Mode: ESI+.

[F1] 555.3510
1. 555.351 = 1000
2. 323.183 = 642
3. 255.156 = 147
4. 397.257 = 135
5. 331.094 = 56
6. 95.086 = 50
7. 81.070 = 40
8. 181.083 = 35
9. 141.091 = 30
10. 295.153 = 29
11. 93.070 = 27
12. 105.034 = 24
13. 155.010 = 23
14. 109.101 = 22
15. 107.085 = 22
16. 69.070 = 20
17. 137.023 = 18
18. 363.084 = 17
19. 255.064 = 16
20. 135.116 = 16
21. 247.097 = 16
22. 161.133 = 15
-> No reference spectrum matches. Candidate ion formulas, none certain: C28H52NaO9+ (84% of fragment height). Fragments with one fitting formula: 95.086 C7H11+, 81.070 C6H9+. Retention 6.2 min.

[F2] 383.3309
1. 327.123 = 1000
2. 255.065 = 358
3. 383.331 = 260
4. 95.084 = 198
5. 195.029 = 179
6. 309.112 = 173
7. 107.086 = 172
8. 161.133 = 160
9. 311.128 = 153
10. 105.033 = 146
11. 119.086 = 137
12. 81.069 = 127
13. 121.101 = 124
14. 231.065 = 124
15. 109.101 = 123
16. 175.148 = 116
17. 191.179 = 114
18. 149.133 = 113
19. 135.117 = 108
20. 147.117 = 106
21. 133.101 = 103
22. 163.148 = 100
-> The ion is C27H43O+. Retention 6.2 min.

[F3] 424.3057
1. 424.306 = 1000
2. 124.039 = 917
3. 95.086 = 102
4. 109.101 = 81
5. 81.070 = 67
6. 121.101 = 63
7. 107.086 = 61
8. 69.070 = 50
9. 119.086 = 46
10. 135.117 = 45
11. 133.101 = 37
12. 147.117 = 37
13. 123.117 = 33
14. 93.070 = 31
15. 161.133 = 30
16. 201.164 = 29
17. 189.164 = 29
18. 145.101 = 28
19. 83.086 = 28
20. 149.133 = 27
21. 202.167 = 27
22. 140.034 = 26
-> Ion formula probably C24H42NO5+. Retention 6.2 min.
Fragment ions: 69.070 C5H9+; 81.070 C6H9+; 95.086 C7H11+; 107.086 C8H11+; 109.101 C8H13+; 119.086 C9H11+; 124.039 C6H6NO2+; 424.306 C24H42NO5+ precursor

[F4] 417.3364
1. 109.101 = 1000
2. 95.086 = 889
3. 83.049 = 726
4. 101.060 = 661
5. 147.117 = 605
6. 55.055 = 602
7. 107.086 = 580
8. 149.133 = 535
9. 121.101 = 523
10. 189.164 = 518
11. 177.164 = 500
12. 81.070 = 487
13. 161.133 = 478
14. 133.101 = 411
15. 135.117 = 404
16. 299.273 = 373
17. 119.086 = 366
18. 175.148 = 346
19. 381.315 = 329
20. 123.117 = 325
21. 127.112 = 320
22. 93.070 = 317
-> Ion C27H45O3+, likely [M+H]+ of C27H44O3; structure open. Retention 6.3 min.
Structure candidates for C27H44O3 [M+H]+, most likely first: 12% CC1(C2CCC3(C)C2CCC2C4(C)CCC(=O)C(C)(C)C4CCC23C)CCC(O)O1 (in silico); 7% CC1CCC(O)OC2CC3(C)C4CCC5C(C)(C)C(O)CCC56CC46CCC3(C)C12; 6% 5alpha-cholesta-24-en-3beta,20beta-diol-23-one, CC(C)=CC(=O)CC(C)(O)C1CCC2C3CCC4CC(O)CCC4(C)C3CCC21C; 5% CC1COC2CC(C)(C3CCC4C5CCC6CC(O)CCC6(C)C5CCC43C)OC12; 70% other
Fragment ions: 55.055 C4H7+; 81.070 C6H9+; 83.049 C5H7O+; 93.070 C7H9+; 95.086 C7H11+; 101.060 C5H9O2+; 107.086 C8H11+; 109.101 C8H13+; 119.086 C9H11+; 123.117 C9H15+; 127.112 C8H15O+; 147.117 C11H15+; 149.133 C11H17+; 161.133 C12H17+; 175.148 C13H19+; 177.164 C13H21+; 189.164 C14H21+; 299.273 C22H35+; 381.315 C27H41O+ (2 H2O lost)

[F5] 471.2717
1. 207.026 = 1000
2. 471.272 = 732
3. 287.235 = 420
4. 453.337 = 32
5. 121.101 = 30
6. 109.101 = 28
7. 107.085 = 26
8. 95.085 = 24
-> Ion C26H40NaO6+, likely [M+Na]+ of C26H40O6; structure open. Retention 6.2 min.
Fragment ions: 207.026 C8H8NaO5+; 287.235 C18H32NaO+; 471.272 C26H40NaO6+ precursor

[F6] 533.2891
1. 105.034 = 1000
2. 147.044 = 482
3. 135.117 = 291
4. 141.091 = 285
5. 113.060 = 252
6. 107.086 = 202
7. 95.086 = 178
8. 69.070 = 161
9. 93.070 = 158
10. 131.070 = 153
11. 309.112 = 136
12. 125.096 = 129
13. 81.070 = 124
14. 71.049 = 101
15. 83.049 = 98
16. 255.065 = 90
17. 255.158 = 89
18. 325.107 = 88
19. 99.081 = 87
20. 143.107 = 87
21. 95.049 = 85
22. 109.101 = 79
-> Ion formula probably C33H41O6+. This ion alone may not settle the call. Retention 6.2 min.
Fragment ions: 69.070 C5H9+; 71.049 C4H7O+; 81.070 C6H9+; 83.049 C5H7O+; 93.070 C7H9+; 95.049 C6H7O+; 95.086 C7H11+; 99.081 C6H11O+; 105.034 C7H5O+; 107.086 C8H11+; 109.101 C8H13+; 113.060 C6H9O2+; 125.096 C8H13O+; 131.070 C6H11O3+; 141.091 C8H13O2+; 143.107 C8H15O2+; 147.044 C9H7O2+; 255.065 C15H11O4+; 255.158 C14H23O4+; 309.112 C19H17O4+; 325.107 C19H17O5+

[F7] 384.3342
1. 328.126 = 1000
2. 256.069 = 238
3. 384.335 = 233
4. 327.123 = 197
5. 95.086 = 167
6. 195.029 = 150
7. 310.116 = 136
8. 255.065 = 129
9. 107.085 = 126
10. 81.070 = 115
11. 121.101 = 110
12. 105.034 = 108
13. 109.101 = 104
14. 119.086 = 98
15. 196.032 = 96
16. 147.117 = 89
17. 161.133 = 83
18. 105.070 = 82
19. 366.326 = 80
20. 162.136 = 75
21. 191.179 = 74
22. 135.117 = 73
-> The ion is C27H43O+. The selected precursor is its M+1 isotope peak. Retention 6.2 min.

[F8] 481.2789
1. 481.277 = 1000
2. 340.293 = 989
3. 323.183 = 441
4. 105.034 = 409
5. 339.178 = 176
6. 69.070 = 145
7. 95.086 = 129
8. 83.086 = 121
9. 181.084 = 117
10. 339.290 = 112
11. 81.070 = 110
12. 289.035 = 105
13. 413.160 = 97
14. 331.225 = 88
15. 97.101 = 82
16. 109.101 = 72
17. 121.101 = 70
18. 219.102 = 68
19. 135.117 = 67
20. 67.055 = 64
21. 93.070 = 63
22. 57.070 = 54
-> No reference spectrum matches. No confident formula. Fragments with one fitting formula: 109.101 C8H13+, 97.101 C7H13+, 95.086 C7H11+, 93.070 C7H9+, 83.086 C6H11+, 81.070 C6H9+, 69.070 C5H9+, 67.055 C5H7+, 57.070 C4H9+. Retention 6.3 min.

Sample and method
Source given for the study: environmental samples
MS platform: Q Exactive
Study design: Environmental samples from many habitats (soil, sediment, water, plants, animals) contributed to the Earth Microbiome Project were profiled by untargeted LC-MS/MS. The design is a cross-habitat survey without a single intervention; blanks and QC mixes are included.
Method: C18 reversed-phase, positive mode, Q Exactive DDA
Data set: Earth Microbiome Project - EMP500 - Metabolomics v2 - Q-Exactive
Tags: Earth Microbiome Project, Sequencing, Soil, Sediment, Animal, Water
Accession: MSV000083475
